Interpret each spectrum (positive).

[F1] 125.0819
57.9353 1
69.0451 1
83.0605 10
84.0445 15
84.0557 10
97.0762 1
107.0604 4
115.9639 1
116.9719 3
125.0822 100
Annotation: Best ion formula, uncertain: C5H9N4+. It comes off at 5.8 min.

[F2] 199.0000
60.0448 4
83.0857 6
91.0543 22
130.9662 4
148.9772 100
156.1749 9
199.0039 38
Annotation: Unassigned. It comes off at 5.8 min.

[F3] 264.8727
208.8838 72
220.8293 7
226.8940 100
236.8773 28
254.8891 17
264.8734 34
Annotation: Likely inorganic or metal-containing ion. It comes off at 6.0 min.

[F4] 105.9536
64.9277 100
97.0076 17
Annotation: Likely inorganic or metal-containing ion. It comes off at 6.4 min.

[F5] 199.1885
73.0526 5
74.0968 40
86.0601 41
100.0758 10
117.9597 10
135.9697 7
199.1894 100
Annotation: Best ion formula, uncertain: C12H24NO+. What was isolated is the M+1 isotope of that ion. It comes off at 10.5 min.

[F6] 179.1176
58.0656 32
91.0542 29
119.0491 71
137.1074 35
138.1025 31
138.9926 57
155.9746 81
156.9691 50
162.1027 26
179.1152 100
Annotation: Losses from the precursor: C2H2O to 137.1074. It comes off at 13.8 min.

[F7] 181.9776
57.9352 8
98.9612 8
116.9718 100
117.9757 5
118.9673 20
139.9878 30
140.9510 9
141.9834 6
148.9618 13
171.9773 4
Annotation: Likely inorganic or metal-containing ion. It comes off at 14.0 min.

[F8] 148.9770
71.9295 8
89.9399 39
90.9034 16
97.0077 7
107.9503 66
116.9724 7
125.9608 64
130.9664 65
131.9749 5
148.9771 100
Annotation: Likely inorganic or metal-containing ion. It comes off at 16.0 min.

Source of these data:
MS platform: Q Exactive
Run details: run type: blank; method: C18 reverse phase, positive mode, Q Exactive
Dataset: ONR Primary - Stool
